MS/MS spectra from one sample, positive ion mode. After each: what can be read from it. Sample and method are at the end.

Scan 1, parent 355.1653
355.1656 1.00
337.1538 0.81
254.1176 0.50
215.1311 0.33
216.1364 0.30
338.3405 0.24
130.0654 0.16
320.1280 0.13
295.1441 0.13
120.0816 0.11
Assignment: Tentatively Asperorydine H, CNc1cccc2c1C(=O)C1C3C(O)=C(C(C)=O)C(=O)N3C(C)(C)C1C2 (C20H22N2O4, [M+H]+). Estimated probability 0.61. tR 645 s.
Annotated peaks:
  130.0654 = C9H8N+
  215.1311 = C14H17NO+•
  216.1364 = C14H18NO+ (loss of C6H5NO3)
  254.1176 = C16H16NO2+ (loss of C4H7NO2)
  295.1441 = C18H19N2O2+ (loss of C2H4O2)
  320.1280 = C20H18NO3+ (loss of H2O + NH3)
  337.1538 = C20H21N2O3+ (loss of H2O)
  355.1656 = precursor
Chance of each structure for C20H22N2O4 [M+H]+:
  Asperorydine H, CNc1cccc2c1C(=O)C1C3C(O)=C(C(C)=O)C(=O)N3C(C)(C)C1C2 61%
  none of these 39%

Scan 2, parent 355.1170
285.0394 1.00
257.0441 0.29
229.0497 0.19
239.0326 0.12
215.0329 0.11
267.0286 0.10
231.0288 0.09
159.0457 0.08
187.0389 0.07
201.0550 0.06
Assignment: Likely formula C20H18O6 ([M+H]+, ion C20H19O6+). Estimated probability 0.84. tR 652 s.
Annotated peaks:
  187.0389 = C11H7O3+ (loss of C9H12O3)
  201.0550 = C12H9O3+ (loss of C8H10O3)
  215.0329 = C12H7O4+ (loss of C8H12O2)
  229.0497 = C13H9O4+ (loss of C7H10O2)
  231.0288 = C12H7O5+ (loss of C8H12O)
  257.0441 = C14H9O5+ (loss of C6H10O)
  285.0394 = C15H9O6+ (loss of C5H10)

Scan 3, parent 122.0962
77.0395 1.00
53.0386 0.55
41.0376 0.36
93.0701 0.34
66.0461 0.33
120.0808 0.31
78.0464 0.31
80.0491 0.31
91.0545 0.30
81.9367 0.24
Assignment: Composition C8H12N+; not identified further. Class: Pyridines and derivatives. This scan alone may not settle the call. Estimated probability 0.98. tR 646 s.
Annotated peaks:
  41.0376 = C3H5+ (loss of C5H7N)
  53.0386 = C4H5+ (loss of C4H7N)
  78.0464 = C6H6+•
  80.0491 = C5H6N+ (loss of C3H6)
  91.0545 = C7H7+ (loss of CH5N)
  93.0701 = C7H9+ (loss of CH3N)

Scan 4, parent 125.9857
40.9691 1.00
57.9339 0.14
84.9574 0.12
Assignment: Reads as inorganic or metal-containing ion. Estimated probability 0.80. tR 649 s.

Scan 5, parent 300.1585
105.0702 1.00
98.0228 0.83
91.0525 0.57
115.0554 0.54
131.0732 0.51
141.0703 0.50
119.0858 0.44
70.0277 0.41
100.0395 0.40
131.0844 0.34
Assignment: Ion formula probably C18H22NO3+. Estimated probability 0.81. tR 670 s.
Annotated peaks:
  70.0277 = C3H4NO+
  98.0228 = C4H4NO2+
  100.0395 = C4H6NO2+
  105.0702 = C8H9+ (loss of C10H13NO3)
  119.0858 = C9H11+ (loss of C9H11NO3)
  131.0732 = C9H9N+•
  131.0844 = C10H11+ (loss of C8H11NO3)
  141.0703 = C11H9+ (loss of C7H13NO3)

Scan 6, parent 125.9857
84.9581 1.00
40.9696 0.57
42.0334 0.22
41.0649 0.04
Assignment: Reads as inorganic or metal-containing ion. Estimated probability 0.65. tR 670 s.

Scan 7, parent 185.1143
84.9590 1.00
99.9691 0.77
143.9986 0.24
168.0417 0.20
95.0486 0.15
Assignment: Reads as inorganic or metal-containing ion. This scan alone may not settle the call. Estimated probability 0.78. tR 668 s.

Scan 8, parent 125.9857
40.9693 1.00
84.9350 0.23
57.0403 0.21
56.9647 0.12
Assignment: Reads as inorganic or metal-containing ion. Estimated probability 0.65. tR 660 s.

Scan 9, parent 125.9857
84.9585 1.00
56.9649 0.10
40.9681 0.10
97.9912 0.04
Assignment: Reads as inorganic or metal-containing ion. Estimated probability 0.80. tR 669 s.

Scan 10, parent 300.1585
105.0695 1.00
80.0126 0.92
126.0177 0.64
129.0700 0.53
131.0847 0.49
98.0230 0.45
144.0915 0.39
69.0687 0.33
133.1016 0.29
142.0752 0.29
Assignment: Ion formula probably C18H22NO3+. Estimated probability 0.82. tR 667 s.
Annotated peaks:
  69.0687 = C5H9+
  80.0126 = C4H2NO+
  98.0230 = C4H4NO2+
  105.0695 = C8H9+ (loss of C10H13NO3)
  126.0177 = C5H4NO3+ (loss of C13H18)
  129.0700 = C10H9+ (loss of C8H13NO3)
  131.0847 = C10H11+ (loss of C8H11NO3)
  133.1016 = C10H13+ (loss of C8H9NO3)

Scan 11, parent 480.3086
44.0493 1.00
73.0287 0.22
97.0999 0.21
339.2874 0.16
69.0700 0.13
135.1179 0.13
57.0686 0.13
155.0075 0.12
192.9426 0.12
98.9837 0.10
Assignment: Probably LPE 18:1, C23H46NO7P, as [M+H]+. Estimated probability 0.77. tR 658 s.
Annotated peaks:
  44.0493 = C2H6N+
  69.0700 = C5H9+
  73.0287 = C3H5O2+
  98.9837 = H4O4P+
  339.2874 = C21H39O3+ (loss of C2H8NO4P)

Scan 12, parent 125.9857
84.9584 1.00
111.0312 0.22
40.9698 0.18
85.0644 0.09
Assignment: Reads as inorganic or metal-containing ion. This scan alone may not settle the call. Estimated probability 0.72. tR 664 s.

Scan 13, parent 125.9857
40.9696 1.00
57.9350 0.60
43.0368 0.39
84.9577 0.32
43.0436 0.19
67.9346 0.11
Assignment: Reads as inorganic or metal-containing ion. Estimated probability 0.80. tR 653 s.

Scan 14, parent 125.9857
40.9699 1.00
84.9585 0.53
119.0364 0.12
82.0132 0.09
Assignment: Reads as inorganic or metal-containing ion. Estimated probability 0.65. tR 655 s.

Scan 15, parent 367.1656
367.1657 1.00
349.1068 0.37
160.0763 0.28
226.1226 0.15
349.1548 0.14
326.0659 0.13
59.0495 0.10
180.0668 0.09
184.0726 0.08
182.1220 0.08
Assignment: Likely formula C21H22N2O4 ([M+H]+, ion C21H23N2O4+). Estimated probability 0.76. tR 673 s.
Annotated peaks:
  59.0495 = C3H7O+
  160.0763 = C10H10NO+
  180.0668 = C12H8N2+•
  184.0726 = C9H12O4+•
  226.1226 = C15H16NO+ (loss of C6H7NO3)
  349.1548 = C21H21N2O3+ (loss of H2O)
  367.1657 = precursor

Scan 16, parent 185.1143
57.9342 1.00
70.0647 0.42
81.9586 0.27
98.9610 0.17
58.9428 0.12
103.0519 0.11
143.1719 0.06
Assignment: Reads as inorganic or metal-containing ion. Estimated probability 0.80. tR 668 s.

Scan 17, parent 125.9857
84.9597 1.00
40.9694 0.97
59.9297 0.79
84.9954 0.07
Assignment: Reads as inorganic or metal-containing ion. Estimated probability 0.65. tR 664 s.

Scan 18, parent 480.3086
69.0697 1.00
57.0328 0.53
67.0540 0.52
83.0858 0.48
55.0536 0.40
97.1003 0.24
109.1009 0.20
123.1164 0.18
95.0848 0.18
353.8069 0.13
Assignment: Probably LPE 18:1, C23H46NO7P, as [M+H]+. Estimated probability 0.83. tR 648 s.
Annotated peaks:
  55.0536 = C4H7+
  57.0328 = C3H5O+
  67.0540 = C5H7+
  69.0697 = C5H9+
  83.0858 = C6H11+
  95.0848 = C7H11+
  97.1003 = C7H13+
  109.1009 = C8H13+
  123.1164 = C9H15+

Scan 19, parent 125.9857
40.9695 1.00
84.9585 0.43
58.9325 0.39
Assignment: Reads as inorganic or metal-containing ion. Estimated probability 0.65. tR 667 s.

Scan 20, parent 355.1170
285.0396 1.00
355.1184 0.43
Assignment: Composition C20H19O6+; not identified further. This scan alone may not settle the call. Estimated probability 0.93. tR 654 s.
Annotated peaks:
  285.0396 = C15H9O6+ (loss of C5H10)
  355.1184 = precursor

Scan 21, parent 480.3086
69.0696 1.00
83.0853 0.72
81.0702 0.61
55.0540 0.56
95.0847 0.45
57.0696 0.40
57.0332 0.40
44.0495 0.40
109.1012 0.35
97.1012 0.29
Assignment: Probably LPE 18:1, C23H46NO7P, as [M+H]+. Estimated probability 0.85. tR 645 s.
Annotated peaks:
  44.0495 = C2H6N+
  55.0540 = C4H7+
  57.0332 = C3H5O+
  57.0696 = C4H9+
  69.0696 = C5H9+
  81.0702 = C6H9+
  83.0853 = C6H11+
  95.0847 = C7H11+
  97.1012 = C7H13+
  109.1012 = C8H13+

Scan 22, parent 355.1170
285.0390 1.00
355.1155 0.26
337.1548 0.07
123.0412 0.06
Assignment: Composition C20H19O6+; not identified further. This scan alone may not settle the call. Estimated probability 0.93. tR 657 s.
Annotated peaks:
  285.0390 = C15H9O6+ (loss of C5H10)
  355.1155 = precursor

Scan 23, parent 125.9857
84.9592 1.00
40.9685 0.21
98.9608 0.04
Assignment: Reads as inorganic or metal-containing ion. Estimated probability 0.65. tR 658 s.

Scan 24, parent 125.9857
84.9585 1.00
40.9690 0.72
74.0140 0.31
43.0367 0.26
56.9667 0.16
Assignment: Reads as inorganic or metal-containing ion. Estimated probability 0.65. tR 653 s.

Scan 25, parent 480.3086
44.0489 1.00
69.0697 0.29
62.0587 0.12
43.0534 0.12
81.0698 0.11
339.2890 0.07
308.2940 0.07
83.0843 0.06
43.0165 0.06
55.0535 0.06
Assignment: A weak lead: LPE 18:1, C23H46NO7P, [M+H]+. Estimated probability 0.60. tR 656 s.
Annotated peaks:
  43.0534 = C3H7+
  44.0489 = C2H6N+
  55.0535 = C4H7+
  69.0697 = C5H9+
  81.0698 = C6H9+
  308.2940 = C20H38NO+ (loss of C3H9O6P)
  339.2890 = C21H39O3+ (loss of C2H8NO4P)

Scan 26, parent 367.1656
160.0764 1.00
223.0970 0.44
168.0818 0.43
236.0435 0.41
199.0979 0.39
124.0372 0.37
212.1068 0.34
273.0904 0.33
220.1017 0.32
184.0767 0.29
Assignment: Ion formula probably C21H23N2O4+. tR 673 s.

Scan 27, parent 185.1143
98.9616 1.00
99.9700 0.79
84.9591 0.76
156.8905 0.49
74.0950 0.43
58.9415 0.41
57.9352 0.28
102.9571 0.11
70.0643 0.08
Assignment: Reads as inorganic or metal-containing ion. Estimated probability 0.80. tR 668 s.

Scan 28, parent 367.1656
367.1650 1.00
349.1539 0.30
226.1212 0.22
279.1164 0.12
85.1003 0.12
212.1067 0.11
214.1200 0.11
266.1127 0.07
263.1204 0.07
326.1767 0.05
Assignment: Ion formula probably C21H23N2O4+. Estimated probability 0.79. tR 668 s.
Annotated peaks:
  85.1003 = C6H13+
  212.1067 = C14H14NO+ (loss of C7H9NO3)
  226.1212 = C15H16NO+ (loss of C6H7NO3)
  349.1539 = C21H21N2O3+ (loss of H2O)
  367.1650 = precursor

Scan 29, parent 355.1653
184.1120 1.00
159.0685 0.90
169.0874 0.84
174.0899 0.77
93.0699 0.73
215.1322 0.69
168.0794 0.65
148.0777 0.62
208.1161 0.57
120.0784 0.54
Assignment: Fragments with one fitting formula: 93.0699 C7H9+. No formula scored well. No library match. tR 643 s.

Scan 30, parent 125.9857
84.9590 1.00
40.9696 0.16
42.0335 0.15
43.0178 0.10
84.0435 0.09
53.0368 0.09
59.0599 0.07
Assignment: Probably not a sample metabolite as such: calcium adduct ion, CaC3H4NO2+. Estimated probability 0.75. tR 669 s.

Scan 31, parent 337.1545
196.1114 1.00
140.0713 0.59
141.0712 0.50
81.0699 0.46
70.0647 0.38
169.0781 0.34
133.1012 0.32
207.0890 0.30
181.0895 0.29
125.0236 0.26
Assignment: Ion formula probably C20H21N2O3+. Estimated probability 0.69. tR 665 s.
Annotated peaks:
  70.0647 = C4H8N+
  81.0699 = C6H9+
  125.0236 = C6H5O3+
  133.1012 = C10H13+
  196.1114 = C14H14N+ (loss of C6H7NO3)
  207.0890 = C11H13NO3+•

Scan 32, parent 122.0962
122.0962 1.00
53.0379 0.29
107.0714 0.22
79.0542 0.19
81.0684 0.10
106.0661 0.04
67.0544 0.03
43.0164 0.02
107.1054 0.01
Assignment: Composition C8H12N+; not identified further. Class: Pyridines and derivatives. This scan alone may not settle the call. Estimated probability 0.98. tR 653 s.
Annotated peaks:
  53.0379 = C4H5+ (loss of C4H7N)
  67.0544 = C5H7+ (loss of C3H5N)
  79.0542 = C6H7+ (loss of C2H5N)
  122.0962 = precursor

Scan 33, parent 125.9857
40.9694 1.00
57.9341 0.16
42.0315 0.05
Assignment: Reads as inorganic or metal-containing ion. This scan alone may not settle the call. Estimated probability 0.61. tR 659 s.

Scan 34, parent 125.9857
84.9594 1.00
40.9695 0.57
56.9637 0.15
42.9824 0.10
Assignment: Reads as inorganic or metal-containing ion. Estimated probability 0.80. tR 660 s.

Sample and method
Sample origin: Aspergillus section Flavi
Instrument: Agilent Quadrupole Time-of-Flight LC/MS
Sample: medium: Czapek yeast agar (CYA); extract: isopropanol:ethyl acetate (1:3) with 1% formic acid; material: agar culture plugs; time: 7 days
Title: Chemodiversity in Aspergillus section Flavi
